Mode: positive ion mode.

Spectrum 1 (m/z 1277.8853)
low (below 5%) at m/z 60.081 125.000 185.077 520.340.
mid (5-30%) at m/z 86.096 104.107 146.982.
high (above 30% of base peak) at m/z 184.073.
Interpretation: Fragments with one fitting formula: 104.107 C5H14NO+, 86.096 C5H12N+. Eluted at 5.1 min.

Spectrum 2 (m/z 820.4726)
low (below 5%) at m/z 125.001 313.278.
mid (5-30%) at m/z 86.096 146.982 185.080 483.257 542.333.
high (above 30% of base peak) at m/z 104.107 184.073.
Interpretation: Fragments with one fitting formula: 104.107 C5H14NO+, 86.096 C5H12N+. Eluted at 5.1 min.

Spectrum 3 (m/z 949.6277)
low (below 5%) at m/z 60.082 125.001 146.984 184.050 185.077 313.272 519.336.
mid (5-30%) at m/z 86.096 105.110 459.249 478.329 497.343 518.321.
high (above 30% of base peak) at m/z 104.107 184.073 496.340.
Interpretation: Fragments with one fitting formula: 104.107 C5H14NO+, 86.096 C5H12N+. Eluted at 5.1 min.

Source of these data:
Sample origin: Homo sapiens
MS platform: Q Exactive
Preparation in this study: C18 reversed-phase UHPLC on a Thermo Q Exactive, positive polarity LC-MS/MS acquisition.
Run details: method: C18 RP-UHPLC, positive mode, Q Exactive; material: blood plasma
Project: ONR HumanStudy
